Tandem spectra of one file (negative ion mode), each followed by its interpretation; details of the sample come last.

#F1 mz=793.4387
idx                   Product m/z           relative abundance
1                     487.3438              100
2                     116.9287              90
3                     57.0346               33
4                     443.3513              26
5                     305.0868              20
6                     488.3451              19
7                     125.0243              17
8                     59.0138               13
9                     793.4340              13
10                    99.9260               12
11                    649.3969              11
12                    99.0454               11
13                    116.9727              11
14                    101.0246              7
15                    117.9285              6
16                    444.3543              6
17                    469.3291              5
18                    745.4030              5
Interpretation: Small ions: 125.0243 C6H5O3-, 101.0246 C4H5O3-, 99.0454 C5H7O2-, 59.0138 C2H3O2-, 57.0346 C3H5O-. Formula: undetermined. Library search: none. Collision energy 27.5.

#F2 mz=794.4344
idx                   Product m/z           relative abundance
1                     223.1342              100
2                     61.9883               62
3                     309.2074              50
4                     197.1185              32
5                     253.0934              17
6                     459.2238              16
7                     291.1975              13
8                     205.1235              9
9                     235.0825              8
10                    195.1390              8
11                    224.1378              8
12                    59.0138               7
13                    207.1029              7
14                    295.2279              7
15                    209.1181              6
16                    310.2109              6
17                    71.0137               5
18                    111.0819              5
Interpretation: Small ions: 111.0819 C7H11O-, 71.0137 C3H3O2-, 59.0138 C2H3O2-. Formula: undetermined. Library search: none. Collision energy 27.5.

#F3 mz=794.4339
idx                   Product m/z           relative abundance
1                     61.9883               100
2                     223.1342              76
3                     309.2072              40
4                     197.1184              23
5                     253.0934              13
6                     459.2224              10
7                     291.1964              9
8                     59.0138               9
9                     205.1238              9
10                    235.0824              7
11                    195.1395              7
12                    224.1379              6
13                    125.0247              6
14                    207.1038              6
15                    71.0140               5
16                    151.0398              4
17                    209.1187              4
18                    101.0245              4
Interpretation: Small ions: 125.0247 C6H5O3-, 71.0140 C3H3O2-, 59.0138 C2H3O2-. Formula: undetermined. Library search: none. Collision energy 27.5.

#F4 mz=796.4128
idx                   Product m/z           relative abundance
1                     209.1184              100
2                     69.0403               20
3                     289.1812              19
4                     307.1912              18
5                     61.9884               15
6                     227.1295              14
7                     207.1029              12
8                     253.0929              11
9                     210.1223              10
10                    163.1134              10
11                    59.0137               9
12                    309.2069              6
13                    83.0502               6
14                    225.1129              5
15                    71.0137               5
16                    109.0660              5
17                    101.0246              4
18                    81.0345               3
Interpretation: Small ions: 163.1134 C11H15O-, 83.0502 C5H7O-, 59.0137 C2H3O2-. Formula: undetermined. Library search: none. Collision energy 27.5.

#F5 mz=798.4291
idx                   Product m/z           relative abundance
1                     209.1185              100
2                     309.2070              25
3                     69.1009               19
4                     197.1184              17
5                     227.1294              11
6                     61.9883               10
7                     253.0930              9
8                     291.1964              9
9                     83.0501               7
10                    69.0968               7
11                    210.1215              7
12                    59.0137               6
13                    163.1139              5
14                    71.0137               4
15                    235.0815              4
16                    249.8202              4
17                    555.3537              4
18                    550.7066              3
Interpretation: Small ions: 83.0501 C5H7O-, 59.0137 C2H3O2-. Formula: undetermined. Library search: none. Collision energy 27.5.

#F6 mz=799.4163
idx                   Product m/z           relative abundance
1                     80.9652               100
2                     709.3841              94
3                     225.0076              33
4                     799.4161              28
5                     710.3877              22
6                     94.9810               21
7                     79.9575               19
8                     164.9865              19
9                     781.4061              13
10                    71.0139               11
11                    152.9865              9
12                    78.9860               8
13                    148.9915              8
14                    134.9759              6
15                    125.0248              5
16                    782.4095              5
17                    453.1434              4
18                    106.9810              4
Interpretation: Neutral losses: H2O to 781.4061. Small ions: 125.0248 C6H5O3-, 71.0139 C3H3O2-. Formula: undetermined. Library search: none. Collision energy 27.5.

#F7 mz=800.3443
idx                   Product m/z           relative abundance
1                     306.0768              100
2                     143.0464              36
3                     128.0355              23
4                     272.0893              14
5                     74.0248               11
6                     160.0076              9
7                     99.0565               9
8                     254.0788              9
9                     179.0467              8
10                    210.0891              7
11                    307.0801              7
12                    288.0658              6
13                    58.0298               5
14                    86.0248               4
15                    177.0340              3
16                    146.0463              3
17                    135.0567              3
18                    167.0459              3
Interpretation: Likely formula C40H55N3O12S ([M-H]-, ion C40H54N3O12S-). Collision energy 27.5.
Annotated peaks: m/z 58.0298 C2H4NO- | m/z 74.0248 C2H4NO2- | m/z 99.0565 C4H7N2O- | m/z 128.0355 C5H6NO3- | m/z 143.0464 C5H7N2O3- | m/z 160.0076 C5H6NO3S- | m/z 179.0467 C8H7N2O3- | m/z 210.0891 C9H12N3O3- | m/z 254.0788 C10H12N3O5- | m/z 272.0893 C10H14N3O6- | m/z 288.0658 C10H14N3O5S-

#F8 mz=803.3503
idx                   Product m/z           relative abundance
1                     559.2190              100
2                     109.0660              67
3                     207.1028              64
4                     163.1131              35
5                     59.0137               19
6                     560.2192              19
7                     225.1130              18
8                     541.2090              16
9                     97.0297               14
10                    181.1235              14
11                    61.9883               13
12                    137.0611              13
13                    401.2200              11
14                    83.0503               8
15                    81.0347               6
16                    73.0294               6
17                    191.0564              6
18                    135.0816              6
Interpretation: Small ions: 163.1131 C11H15O-, 137.0611 C8H9O2-, 135.0816 C9H11O-, 109.0660 C7H9O-, 97.0297 C5H5O2-, 83.0503 C5H7O-, 81.0347 C5H5O-, 73.0294 C3H5O2-, 59.0137 C2H3O2-. Formula: undetermined. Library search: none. Collision energy 27.5.

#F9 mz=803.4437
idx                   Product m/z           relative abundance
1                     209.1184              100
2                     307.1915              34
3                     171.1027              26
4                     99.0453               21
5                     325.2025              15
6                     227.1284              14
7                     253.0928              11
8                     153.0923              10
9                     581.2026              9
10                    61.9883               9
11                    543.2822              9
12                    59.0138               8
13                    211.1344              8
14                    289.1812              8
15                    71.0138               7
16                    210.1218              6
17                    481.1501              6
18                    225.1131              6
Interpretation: Small ions: 171.1027 C9H15O3-, 99.0453 C5H7O2-, 71.0138 C3H3O2-, 59.0138 C2H3O2-. Formula: undetermined. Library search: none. Collision energy 27.5.

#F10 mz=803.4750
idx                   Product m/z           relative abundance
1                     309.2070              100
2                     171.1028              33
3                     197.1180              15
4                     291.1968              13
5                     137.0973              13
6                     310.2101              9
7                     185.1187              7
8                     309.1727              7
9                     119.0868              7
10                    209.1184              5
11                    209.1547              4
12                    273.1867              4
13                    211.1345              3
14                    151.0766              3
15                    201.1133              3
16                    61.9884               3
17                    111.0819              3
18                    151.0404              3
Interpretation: Small ions: 171.1028 C9H15O3-, 137.0973 C9H13O-, 119.0868 C9H11-. Formula: undetermined. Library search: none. Collision energy 27.5.

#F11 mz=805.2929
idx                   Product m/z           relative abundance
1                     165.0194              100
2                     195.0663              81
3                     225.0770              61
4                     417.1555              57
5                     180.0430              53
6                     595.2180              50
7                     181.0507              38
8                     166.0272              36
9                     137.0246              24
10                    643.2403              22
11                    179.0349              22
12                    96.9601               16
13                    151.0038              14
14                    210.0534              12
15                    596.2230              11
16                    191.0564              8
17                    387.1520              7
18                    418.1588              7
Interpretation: Tentatively COc1cc(C(O)C(CO)Oc2c(OC)cc(C3OCC4C(c5cc(OC)c(OC6OC(CO)C(O)C(O)C6O)c(OC)c5)OCC34)cc2OC)cc(OC)c1O or a related isomer (C39H50O18, [M-H]-). Likely class: Lignan glycosides. Collision energy 27.5.
Annotated peaks: m/z 137.0246 C7H5O3- | m/z 165.0194 C8H5O4- | m/z 166.0272 C8H6O4-• | m/z 179.0349 C9H7O4- | m/z 180.0430 C9H8O4-• | m/z 181.0507 C9H9O4- | m/z 191.0564 C7H11O6- | m/z 195.0663 C10H11O4- | m/z 210.0534 C10H10O5-• | m/z 225.0770 C11H13O5- | m/z 387.1520 C14H27O12- | m/z 417.1555 C22H25O8- | m/z 595.2180 C32H35O11- | m/z 643.2403 C33H39O13- (C6H10O5 lost)

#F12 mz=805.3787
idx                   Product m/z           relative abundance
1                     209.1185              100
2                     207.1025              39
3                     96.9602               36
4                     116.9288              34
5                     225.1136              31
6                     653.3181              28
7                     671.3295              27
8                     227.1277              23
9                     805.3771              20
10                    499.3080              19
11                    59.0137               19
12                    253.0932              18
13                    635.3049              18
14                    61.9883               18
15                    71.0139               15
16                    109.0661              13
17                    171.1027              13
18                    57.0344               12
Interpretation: Small ions: 171.1027 C9H15O3-, 109.0661 C7H9O-, 71.0139 C3H3O2-, 59.0137 C2H3O2-, 57.0344 C3H5O-. Formula: undetermined. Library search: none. Collision energy 27.5.

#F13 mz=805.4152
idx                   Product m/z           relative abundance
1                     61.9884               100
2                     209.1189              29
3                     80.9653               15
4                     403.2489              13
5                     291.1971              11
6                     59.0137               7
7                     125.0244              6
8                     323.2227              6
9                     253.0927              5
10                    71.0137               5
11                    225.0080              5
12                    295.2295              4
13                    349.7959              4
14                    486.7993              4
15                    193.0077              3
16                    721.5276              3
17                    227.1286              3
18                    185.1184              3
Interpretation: Small ions: 125.0244 C6H5O3-, 59.0137 C2H3O2-. Formula: undetermined. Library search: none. Collision energy 27.5.

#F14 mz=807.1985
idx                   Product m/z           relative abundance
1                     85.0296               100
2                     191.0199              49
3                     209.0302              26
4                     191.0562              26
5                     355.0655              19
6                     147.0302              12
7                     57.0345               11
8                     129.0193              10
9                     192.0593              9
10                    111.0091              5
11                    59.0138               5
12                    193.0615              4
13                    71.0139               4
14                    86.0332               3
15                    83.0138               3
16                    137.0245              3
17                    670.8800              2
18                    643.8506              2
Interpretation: Small ions: 147.0302 C5H7O5-, 111.0091 C5H3O3-, 85.0296 C4H5O2-, 59.0138 C2H3O2-, 57.0345 C3H5O-. Formula: undetermined. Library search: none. Collision energy 27.5.

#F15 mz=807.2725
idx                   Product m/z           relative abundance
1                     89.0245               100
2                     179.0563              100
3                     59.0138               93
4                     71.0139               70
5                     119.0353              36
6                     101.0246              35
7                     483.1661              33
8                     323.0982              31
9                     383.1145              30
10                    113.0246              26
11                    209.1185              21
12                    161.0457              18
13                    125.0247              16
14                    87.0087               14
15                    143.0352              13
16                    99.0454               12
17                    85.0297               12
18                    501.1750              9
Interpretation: Ion formula probably C38H47O19-. Collision energy 27.5.
Annotated peaks: m/z 59.0138 C2H3O2- | m/z 71.0139 C3H3O2- | m/z 85.0297 C4H5O2- | m/z 87.0087 C3H3O3- | m/z 89.0245 C3H5O3- | m/z 99.0454 C5H7O2- | m/z 101.0246 C4H5O3- | m/z 113.0246 C5H5O3- | m/z 119.0353 C4H7O4- | m/z 125.0247 C6H5O3- | m/z 143.0352 C6H7O4- | m/z 161.0457 C6H9O5- | m/z 179.0563 C6H11O6- | m/z 209.1185 C12H17O3- | m/z 323.0982 C12H19O10- | m/z 383.1145 C21H19O7- | m/z 483.1661 C26H27O9-

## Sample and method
Organism listed for the study: Schisandra chinensis
Acquired on: Q Exactive
Dataset: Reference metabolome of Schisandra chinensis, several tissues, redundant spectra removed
